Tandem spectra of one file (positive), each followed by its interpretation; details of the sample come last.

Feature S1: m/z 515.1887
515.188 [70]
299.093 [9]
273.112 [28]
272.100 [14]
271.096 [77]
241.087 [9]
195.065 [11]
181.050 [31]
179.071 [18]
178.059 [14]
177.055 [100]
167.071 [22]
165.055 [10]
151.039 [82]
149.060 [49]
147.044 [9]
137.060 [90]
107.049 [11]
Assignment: C27H31O10+; most likely C27H30O10 as [M+H]+. No structure assigned. Estimated probability 0.78. It comes off at 127 s.
Ranked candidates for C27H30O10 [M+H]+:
  COc1cc(C(CO)C(=O)c2ccc(OC(CO)C(O)c3ccc(O)c(OC)c3)c(OC)c2)ccc1O 0.34
  something else 0.66
Fragment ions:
  107.049 = C7H7O+
  137.060 = C8H9O2+
  147.044 = C9H7O2+
  149.060 = C9H9O2+
  151.039 = C8H7O3+
  165.055 = C9H9O3+
  167.071 = C9H11O3+
  177.055 = C10H9O3+
  179.071 = C10H11O3+
  181.050 = C9H9O4+
  195.065 = C10H11O4+
  241.087 = C15H13O3+
  271.096 = C16H15O4+
  273.112 = C16H17O4+
  299.093 = C17H15O5+
  515.188 = C27H31O10+ (precursor)

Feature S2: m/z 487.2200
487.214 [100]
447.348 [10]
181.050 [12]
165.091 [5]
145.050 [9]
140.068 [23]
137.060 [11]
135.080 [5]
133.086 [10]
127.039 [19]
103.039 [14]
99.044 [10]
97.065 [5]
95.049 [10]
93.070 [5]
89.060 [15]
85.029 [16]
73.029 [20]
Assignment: Fragments with one fitting formula: 103.039 C4H7O3+, 93.070 C7H9+, 89.060 C4H9O2+, 85.029 C4H5O2+, 73.029 C3H5O2+. No formula scored well. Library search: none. It comes off at 128 s.

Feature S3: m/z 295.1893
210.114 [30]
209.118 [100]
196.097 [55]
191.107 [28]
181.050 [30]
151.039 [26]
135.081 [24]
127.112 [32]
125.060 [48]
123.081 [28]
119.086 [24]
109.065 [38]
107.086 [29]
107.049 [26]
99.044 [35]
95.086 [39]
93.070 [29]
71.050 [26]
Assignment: C17H27O4+; most likely C17H26O4 as [M+H]+. No structure assigned. Estimated probability 0.84. It comes off at 128 s.
Fragment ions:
  71.050 = C4H7O+
  93.070 = C7H9+
  95.086 = C7H11+
  99.044 = C5H7O2+ loss of C12H20O2
  107.049 = C7H7O+ loss of C10H20O3
  107.086 = C8H11+ loss of C9H16O4
  109.065 = C7H9O+ loss of C10H18O3
  119.086 = C9H11+ loss of C8H16O4
  125.060 = C7H9O2+ loss of C10H18O2
  127.112 = C8H15O+ loss of C9H12O3
  135.081 = C9H11O+ loss of C8H16O3
  151.039 = C8H7O3+ loss of C9H20O
  181.050 = C9H9O4+ loss of C8H18
  191.107 = C12H15O2+ loss of C5H12O2
  209.118 = C12H17O3+ loss of C5H10O

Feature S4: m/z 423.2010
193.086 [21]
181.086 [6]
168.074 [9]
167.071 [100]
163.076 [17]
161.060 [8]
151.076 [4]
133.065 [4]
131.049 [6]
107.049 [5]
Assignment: [M+H]+ of C22H30O8; best candidate, uncertain: 5,5'-Dimethoxysecoisolariciresinol, COc1cc(CC(CO)C(CO)Cc2cc(OC)c(O)c(OC)c2)cc(OC)c1O. Class: Dibenzylbutane lignans. Estimated probability 0.56. It comes off at 129 s.
Ranked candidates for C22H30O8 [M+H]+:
  5,5'-Dimethoxysecoisolariciresinol, COc1cc(CC(CO)C(CO)Cc2cc(OC)c(O)c(OC)c2)cc(OC)c1O 0.56
  COc1cc(CC(O)C(O)CC(O)CCc2cc(OC)c(O)c(OC)c2)ccc1O 0.04
  something else 0.40
Fragment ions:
  107.049 = C7H7O+
  131.049 = C9H7O+
  133.065 = C9H9O+
  151.076 = C9H11O2+
  161.060 = C10H9O2+
  163.076 = C10H11O2+
  167.071 = C9H11O3+
  181.086 = C10H13O3+
  193.086 = C11H13O3+

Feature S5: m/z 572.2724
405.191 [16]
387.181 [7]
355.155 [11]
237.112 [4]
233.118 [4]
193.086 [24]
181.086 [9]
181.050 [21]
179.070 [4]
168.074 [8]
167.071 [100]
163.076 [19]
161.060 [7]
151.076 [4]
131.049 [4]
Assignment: Tentatively Ssioriside, COc1cc(CC(CO)C(COC2OCC(O)C(O)C2O)Cc2cc(OC)c(O)c(OC)c2)cc(OC)c1O or a related isomer (C27H38O12, [M+NH4]+). Estimated probability 0.69. It comes off at 129 s.
Ranked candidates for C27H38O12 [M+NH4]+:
  Ssioriside, COc1cc(CC(CO)C(COC2OCC(O)C(O)C2O)Cc2cc(OC)c(O)c(OC)c2)cc(OC)c1O 0.69
  something else 0.31
Fragment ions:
  131.049 = C9H7O+
  151.076 = C9H11O2+
  161.060 = C10H9O2+
  163.076 = C10H11O2+
  167.071 = C9H11O3+
  179.070 = C10H11O3+
  181.050 = C9H9O4+
  181.086 = C10H13O3+
  193.086 = C11H13O3+
  233.118 = C14H17O3+
  237.112 = C13H17O4+
  405.191 = C22H29O7+ loss of C5H13NO5

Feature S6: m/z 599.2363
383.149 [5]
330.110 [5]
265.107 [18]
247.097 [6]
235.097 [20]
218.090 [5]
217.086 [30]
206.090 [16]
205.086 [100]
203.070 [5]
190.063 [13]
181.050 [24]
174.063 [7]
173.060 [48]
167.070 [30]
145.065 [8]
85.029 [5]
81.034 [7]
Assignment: C28H39O14+; most likely C28H38O14 as [M+H]+. No structure assigned. This scan alone may not settle the call. Estimated probability 0.88. It comes off at 131 s.
Fragment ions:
  81.034 = C5H5O+
  85.029 = C4H5O2+
  145.065 = C10H9O+
  167.070 = C9H11O3+
  173.060 = C11H9O2+
  181.050 = C9H9O4+
  190.063 = C11H10O3+•
  203.070 = C12H11O3+
  205.086 = C12H13O3+
  217.086 = C13H13O3+
  235.097 = C13H15O4+
  247.097 = C14H15O4+
  265.107 = C14H17O5+

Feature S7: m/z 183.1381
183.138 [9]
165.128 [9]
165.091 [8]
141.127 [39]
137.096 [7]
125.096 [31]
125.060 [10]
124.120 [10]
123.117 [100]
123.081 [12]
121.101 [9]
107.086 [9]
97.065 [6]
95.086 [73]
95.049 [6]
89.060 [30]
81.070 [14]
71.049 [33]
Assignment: C11H19O2+; most likely C11H18O2 as [M+H]+. No structure assigned. Estimated probability 0.81. It comes off at 131 s.
Ranked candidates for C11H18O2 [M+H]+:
  6-(3-hexenyl)tetrahydro-2H-pyran-2-one, CCC=CCCC1CCCC(=O)O1 0.11
  something else 0.89
Fragment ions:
  71.049 = C4H7O+ loss of C7H12O
  81.070 = C6H9+ loss of C5H10O2
  95.049 = C6H7O+ loss of C5H12O
  95.086 = C7H11+ loss of C4H8O2
  97.065 = C6H9O+ loss of C5H10O
  107.086 = C8H11+ loss of C3H8O2
  123.117 = C9H15+ loss of C2H4O2
  125.060 = C7H9O2+ loss of C4H10
  137.096 = C9H13O+ loss of C2H6O
  141.127 = C9H17O+ loss of C2H2O
  165.128 = C11H17O+ loss of H2O
  183.138 = C11H19O2+ (precursor)

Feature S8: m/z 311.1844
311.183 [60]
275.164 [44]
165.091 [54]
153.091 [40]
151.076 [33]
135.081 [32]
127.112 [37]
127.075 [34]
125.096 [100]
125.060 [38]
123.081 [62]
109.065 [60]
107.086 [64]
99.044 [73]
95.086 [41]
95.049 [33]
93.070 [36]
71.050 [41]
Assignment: Precursor loses 2 H2O to 275.164. Formula candidates: C17H27O5+, score 0.86. Assuming C17H27O5+: peaks explained: 275.164 C17H23O3+, 165.091 C10H13O2+, 153.091 C9H13O2+, 151.076 C9H11O2+, 135.081 C9H11O+, 127.112 C8H15O+, 127.075 C7H11O2+, 125.060 C7H9O2+, 109.065 C7H9O+, 107.086 C8H11+, 99.044 C5H7O2+, 95.086 C7H11+, 95.049 C6H7O+, 93.070 C7H9+, 71.050 C4H7O+. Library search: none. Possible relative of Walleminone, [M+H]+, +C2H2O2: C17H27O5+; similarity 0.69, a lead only. It comes off at 131 s.

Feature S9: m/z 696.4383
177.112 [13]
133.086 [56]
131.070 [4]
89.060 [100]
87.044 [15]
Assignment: Likely HO-PEG15-OH, OCCOCCOCCOCCOCCOCCOCCOCCOCCOCCOCCOCCOCCOCCOCCO (C30H62O16, [M+NH4]+). Estimated probability 0.89. It comes off at 131 s.
Ranked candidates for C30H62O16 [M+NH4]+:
  HO-PEG15-OH, OCCOCCOCCOCCOCCOCCOCCOCCOCCOCCOCCOCCOCCOCCOCCO 0.89
  something else 0.11
Fragment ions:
  87.044 = C4H7O2+
  89.060 = C4H9O2+ (piece *CCOCCO)
  131.070 = C6H11O3+
  133.086 = C6H13O3+ (piece *CCOCCOCCO)
  177.112 = C8H17O4+ (piece *CCOCCOCCOCCO)

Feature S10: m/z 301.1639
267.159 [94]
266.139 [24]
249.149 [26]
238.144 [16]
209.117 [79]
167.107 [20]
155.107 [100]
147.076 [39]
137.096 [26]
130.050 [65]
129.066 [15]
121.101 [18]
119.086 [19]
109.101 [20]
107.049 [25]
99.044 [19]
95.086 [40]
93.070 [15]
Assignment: Tentative composition C15H25O6+. This scan alone may not settle the call. Estimated probability 0.90. It comes off at 133 s.
Fragment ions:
  93.070 = C7H9+
  95.086 = C7H11+
  99.044 = C5H7O2+
  107.049 = C7H7O+ loss of C8H18O5
  109.101 = C8H13+ loss of C7H12O6
  119.086 = C9H11+ loss of C6H14O6
  137.096 = C9H13O+ loss of C6H12O5
  155.107 = C9H15O2+ loss of C6H10O4
  167.107 = C10H15O2+ loss of C5H10O4
  209.117 = C12H17O3+ loss of C3H8O3

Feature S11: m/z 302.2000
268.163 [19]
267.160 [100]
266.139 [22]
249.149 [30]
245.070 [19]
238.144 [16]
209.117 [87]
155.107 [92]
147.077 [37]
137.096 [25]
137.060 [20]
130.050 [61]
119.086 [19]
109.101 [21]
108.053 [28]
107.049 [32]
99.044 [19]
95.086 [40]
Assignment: Fragments with one fitting formula: 109.101 C8H13+, 95.086 C7H11+. No formula scored well. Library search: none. It comes off at 134 s.

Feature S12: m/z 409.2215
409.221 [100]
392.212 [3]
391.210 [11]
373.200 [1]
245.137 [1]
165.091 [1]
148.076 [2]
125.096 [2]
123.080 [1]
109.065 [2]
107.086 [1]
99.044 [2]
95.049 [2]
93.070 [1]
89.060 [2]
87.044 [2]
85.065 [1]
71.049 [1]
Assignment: C20H34NaO7+; most likely C20H34O7 as [M+Na]+. No structure assigned. This scan alone may not settle the call. Estimated probability 0.71. It comes off at 135 s.
Fragment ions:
  71.049 = C4H7O+
  85.065 = C5H9O+
  87.044 = C4H7O2+
  89.060 = C4H9O2+
  93.070 = C7H9+
  95.049 = C6H7O+
  99.044 = C5H7O2+
  107.086 = C8H11+
  109.065 = C7H9O+
  165.091 = C10H13O2+
  391.210 = C20H32NaO6+ loss of H2O
  409.221 = C20H34NaO7+ (precursor)

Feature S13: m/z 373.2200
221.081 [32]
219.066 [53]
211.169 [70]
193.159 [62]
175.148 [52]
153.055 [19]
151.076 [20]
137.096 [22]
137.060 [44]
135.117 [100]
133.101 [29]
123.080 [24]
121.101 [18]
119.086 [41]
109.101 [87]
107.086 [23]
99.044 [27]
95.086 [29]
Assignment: C19H33O7+; most likely C19H32O7 as [M+H]+. No structure assigned. Estimated probability 0.90. It comes off at 135 s.
Ranked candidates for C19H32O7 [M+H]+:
  CC1=CC(=O)CC(C)(C)C1CCC(C)OC1OC(CO)C(O)C(O)C1O 0.12
  something else 0.88
Fragment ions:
  95.086 = C7H11+
  99.044 = C5H7O2+
  107.086 = C8H11+
  109.101 = C8H13+
  119.086 = C9H11+
  133.101 = C10H13+
  135.117 = C10H15+
  137.060 = C8H9O2+
  137.096 = C9H13O+
  151.076 = C9H11O2+
  153.055 = C8H9O3+
  175.148 = C13H19+ loss of C6H14O7
  193.159 = C13H21O+ loss of C6H12O6
  211.169 = C13H23O2+ loss of C6H10O5

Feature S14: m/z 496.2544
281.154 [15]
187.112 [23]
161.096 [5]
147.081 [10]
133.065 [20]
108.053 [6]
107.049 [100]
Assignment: Tentatively OCC1OC(OC(CCc2ccc(O)cc2)CC(O)CCc2ccc(O)cc2)C(O)C(O)C1O or a related isomer (C25H34O9, [M+NH4]+). Estimated probability 0.52. It comes off at 135 s.
Ranked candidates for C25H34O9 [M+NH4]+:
  OCC1OC(OC(CCc2ccc(O)cc2)CC(O)CCc2ccc(O)cc2)C(O)C(O)C1O 0.52
  OCC1OC(OC(CCc2ccc(O)cc2)C(O)CCCc2ccc(O)cc2)C(O)C(O)C1O 0.06
  something else 0.42
Fragment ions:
  107.049 = C7H7O+
  133.065 = C9H9O+
  147.081 = C10H11O+
  161.096 = C11H13O+
  187.112 = C13H15O+

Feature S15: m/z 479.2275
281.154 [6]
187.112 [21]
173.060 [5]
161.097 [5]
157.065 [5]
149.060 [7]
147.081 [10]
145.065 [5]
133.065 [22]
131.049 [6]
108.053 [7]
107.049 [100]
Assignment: Tentatively OCC1OC(OC(CCc2ccc(O)cc2)CC(O)CCc2ccc(O)cc2)C(O)C(O)C1O or a related isomer (C25H34O9, [M+H]+). Estimated probability 0.60. It comes off at 136 s.
Ranked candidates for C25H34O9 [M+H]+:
  OCC1OC(OC(CCc2ccc(O)cc2)CC(O)CCc2ccc(O)cc2)C(O)C(O)C1O 0.60
  OCC1OC(OC(CCCCc2ccc(O)c(O)c2)CCc2ccc(O)cc2)C(O)C(O)C1O 0.05
  something else 0.35
Fragment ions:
  107.049 = C7H7O+
  131.049 = C9H7O+
  133.065 = C9H9O+
  145.065 = C10H9O+
  147.081 = C10H11O+
  149.060 = C9H9O2+
  157.065 = C11H9O+
  161.097 = C11H13O+
  173.060 = C11H9O2+
  187.112 = C13H15O+
  281.154 = C19H21O2+ loss of C6H14O7

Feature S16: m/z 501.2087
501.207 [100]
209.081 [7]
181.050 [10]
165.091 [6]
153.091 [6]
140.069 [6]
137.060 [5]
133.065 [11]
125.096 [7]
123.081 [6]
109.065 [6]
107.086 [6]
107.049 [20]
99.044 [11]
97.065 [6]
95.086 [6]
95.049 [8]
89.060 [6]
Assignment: Tentative composition C25H34NaO9+. This scan alone may not settle the call. Estimated probability 0.73. It comes off at 136 s.
Fragment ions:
  89.060 = C4H9O2+
  95.049 = C6H7O+
  95.086 = C7H11+
  97.065 = C6H9O+
  99.044 = C5H7O2+
  107.049 = C7H7O+
  107.086 = C8H11+
  109.065 = C7H9O+
  133.065 = C9H9O+
  137.060 = C8H9O2+
  153.091 = C9H13O2+
  165.091 = C10H13O2+
  181.050 = C9H9O4+
  209.081 = C11H13O4+
  501.207 = C25H34NaO9+ (precursor)

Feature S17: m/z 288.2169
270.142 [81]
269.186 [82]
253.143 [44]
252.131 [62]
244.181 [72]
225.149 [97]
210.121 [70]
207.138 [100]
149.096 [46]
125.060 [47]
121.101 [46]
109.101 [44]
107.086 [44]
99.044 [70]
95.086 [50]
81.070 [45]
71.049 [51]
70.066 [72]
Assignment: Tentative composition C15H30NO4+. Estimated probability 0.77. It comes off at 137 s.
Fragment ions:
  70.066 = C4H8N+
  71.049 = C4H7O+
  81.070 = C6H9+
  95.086 = C7H11+ loss of C8H19NO4
  99.044 = C5H7O2+ loss of C10H23NO2
  107.086 = C8H11+ loss of C7H19NO4
  109.101 = C8H13+ loss of C7H17NO4
  125.060 = C7H9O2+ loss of C8H21NO2
  149.096 = C10H13O+ loss of C5H17NO3
  207.138 = C13H19O2+ loss of C2H11NO2
  225.149 = C13H21O3+ loss of C2H9NO

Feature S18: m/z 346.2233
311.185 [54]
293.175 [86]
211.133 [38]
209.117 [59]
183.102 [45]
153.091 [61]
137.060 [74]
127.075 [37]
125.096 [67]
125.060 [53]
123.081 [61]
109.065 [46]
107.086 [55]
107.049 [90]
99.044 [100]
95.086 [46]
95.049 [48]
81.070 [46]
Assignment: C17H32NO6+; most likely C17H28O6 as [M+NH4]+. No structure assigned. This scan alone may not settle the call. Estimated probability 0.75. It comes off at 137 s.
Fragment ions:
  81.070 = C6H9+
  95.049 = C6H7O+
  95.086 = C7H11+
  99.044 = C5H7O2+
  107.049 = C7H7O+
  107.086 = C8H11+
  109.065 = C7H9O+
  125.060 = C7H9O2+
  127.075 = C7H11O2+
  137.060 = C8H9O2+
  153.091 = C9H13O2+ loss of C8H19NO4
  183.102 = C10H15O3+ loss of C7H17NO3
  211.133 = C12H19O3+ loss of C5H13NO3
  293.175 = C17H25O4+ loss of 2 H2O + NH3
  311.185 = C17H27O5+ loss of H2O + NH3

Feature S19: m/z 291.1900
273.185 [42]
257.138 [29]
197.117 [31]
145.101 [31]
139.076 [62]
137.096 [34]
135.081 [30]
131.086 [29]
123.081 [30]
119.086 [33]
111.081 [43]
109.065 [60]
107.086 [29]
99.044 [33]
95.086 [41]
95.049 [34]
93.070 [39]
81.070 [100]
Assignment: Fragments with one fitting formula: 145.101 C11H13+, 131.086 C10H11+, 119.086 C9H11+, 107.086 C8H11+, 95.086 C7H11+, 93.070 C7H9+, 81.070 C6H9+. Formula candidates: C13H27N2O5+, score 0.08. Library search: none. It comes off at 138 s.

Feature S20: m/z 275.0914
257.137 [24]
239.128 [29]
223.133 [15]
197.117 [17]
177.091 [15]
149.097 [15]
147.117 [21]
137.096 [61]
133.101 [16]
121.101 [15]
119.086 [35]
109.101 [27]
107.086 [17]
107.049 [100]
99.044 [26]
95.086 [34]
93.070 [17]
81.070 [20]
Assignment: Formula candidates: C15H15O5+, score 0.65. Top candidate: [M+H]+ of C15H14O5. Assuming C15H15O5+: peaks explained: 177.091 C11H13O2+, 119.086 C9H11+, 107.086 C8H11+, 107.049 C7H7O+, 99.044 C5H7O2+, 95.086 C7H11+, 93.070 C7H9+, 81.070 C6H9+. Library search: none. It comes off at 138 s.

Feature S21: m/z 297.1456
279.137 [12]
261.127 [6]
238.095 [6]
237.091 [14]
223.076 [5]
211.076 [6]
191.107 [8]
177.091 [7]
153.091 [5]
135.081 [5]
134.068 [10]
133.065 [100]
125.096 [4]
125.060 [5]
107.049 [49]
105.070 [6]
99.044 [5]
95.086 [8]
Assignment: Precursor loses H2O to 279.137. Formula candidates: C12H26O6P+, score 0.73; C14H21N2O5+, score 0.20. Top candidate: [M+H]+ of C12H25O6P. Assuming C12H26O6P+: main product ions: 279.137 C12H24O5P+, 261.127 C12H22O4P+, 191.107 C12H15O2+, 177.091 C11H13O2+, 153.091 C9H13O2+, 135.081 C9H11O+, 133.065 C9H9O+, 125.060 C7H9O2+, 107.049 C7H7O+, 105.070 C8H9+, 99.044 C5H7O2+, 95.086 C7H11+. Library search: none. It comes off at 138 s.

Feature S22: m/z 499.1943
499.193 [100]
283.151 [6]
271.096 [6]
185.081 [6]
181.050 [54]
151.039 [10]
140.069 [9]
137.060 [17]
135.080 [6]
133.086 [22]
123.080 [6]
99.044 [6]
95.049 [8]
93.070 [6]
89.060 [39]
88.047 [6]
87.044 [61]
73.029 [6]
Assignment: Tentative composition C25H32NaO9+. Another ion of the same compound would help confirm this. Estimated probability 0.72. It comes off at 139 s.
Fragment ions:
  73.029 = C3H5O2+
  87.044 = C4H7O2+
  89.060 = C4H9O2+
  93.070 = C7H9+
  95.049 = C6H7O+
  99.044 = C5H7O2+
  133.086 = C6H13O3+
  135.080 = C9H11O+
  137.060 = C8H9O2+
  151.039 = C8H7O3+
  181.050 = C9H9O4+
  185.081 = C9H13O4+
  283.151 = C13H24NaO5+
  499.193 = C25H32NaO9+ (precursor)

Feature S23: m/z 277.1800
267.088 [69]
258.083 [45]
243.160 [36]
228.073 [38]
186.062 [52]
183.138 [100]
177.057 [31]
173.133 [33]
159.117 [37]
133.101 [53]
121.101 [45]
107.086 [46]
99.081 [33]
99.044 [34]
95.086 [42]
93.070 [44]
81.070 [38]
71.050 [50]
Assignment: Tentative composition C17H25O3+. Estimated probability 0.66. It comes off at 140 s.
Fragment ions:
  71.050 = C4H7O+
  81.070 = C6H9+ loss of C11H16O3
  93.070 = C7H9+ loss of C10H16O3
  95.086 = C7H11+ loss of C10H14O3
  99.044 = C5H7O2+ loss of C12H18O
  99.081 = C6H11O+ loss of C11H14O2
  107.086 = C8H11+ loss of C9H14O3
  133.101 = C10H13+ loss of C7H12O3
  159.117 = C12H15+ loss of C5H10O3
  173.133 = C13H17+ loss of C4H8O3
  183.138 = C11H19O2+ loss of C6H6O

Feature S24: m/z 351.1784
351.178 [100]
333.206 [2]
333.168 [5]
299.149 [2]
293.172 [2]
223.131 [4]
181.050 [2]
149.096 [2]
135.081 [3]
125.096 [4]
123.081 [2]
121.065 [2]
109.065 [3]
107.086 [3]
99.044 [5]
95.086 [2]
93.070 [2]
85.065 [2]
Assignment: C17H28NaO6+; most likely C17H28O6 as [M+Na]+. No structure assigned. Estimated probability 0.80. It comes off at 140 s.
Fragment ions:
  85.065 = C5H9O+
  93.070 = C7H9+
  95.086 = C7H11+
  99.044 = C5H7O2+
  107.086 = C8H11+
  109.065 = C7H9O+
  121.065 = C8H9O+
  135.081 = C9H11O+
  149.096 = C10H13O+
  181.050 = C9H9O4+ loss of C8H19NaO2
  223.131 = C11H20NaO3+ loss of C6H8O3
  293.172 = C15H26NaO4+ loss of C2H2O2
  299.149 = C15H23O6+ loss of C2H5Na
  333.168 = C17H26NaO5+ loss of H2O
  351.178 = C17H28NaO6+ (precursor)

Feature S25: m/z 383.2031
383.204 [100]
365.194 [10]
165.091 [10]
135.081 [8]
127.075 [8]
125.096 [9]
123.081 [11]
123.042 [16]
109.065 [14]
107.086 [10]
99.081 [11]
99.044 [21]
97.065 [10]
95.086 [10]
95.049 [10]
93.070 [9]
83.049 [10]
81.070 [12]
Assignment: Tentative composition C18H32NaO7+. This scan alone may not settle the call. Estimated probability 0.65. It comes off at 140 s.
Fragment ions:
  81.070 = C6H9+
  83.049 = C5H7O+
  93.070 = C7H9+
  95.049 = C6H7O+
  95.086 = C7H11+
  97.065 = C6H9O+
  99.044 = C5H7O2+
  99.081 = C6H11O+
  107.086 = C8H11+
  109.065 = C7H9O+
  123.042 = C5H8NaO2+
  127.075 = C7H11O2+
  135.081 = C9H11O+
  165.091 = C10H13O2+
  365.194 = C18H30NaO6+ loss of H2O
  383.204 = C18H32NaO7+ (precursor)

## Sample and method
Organism or sample type: Homo sapiens
MS platform: Q Exactive
This injection: material: arm skin swab; method: C18 reverse phase, positive ESI, Q Exactive; extract: ethanol-water (9:1)
Repository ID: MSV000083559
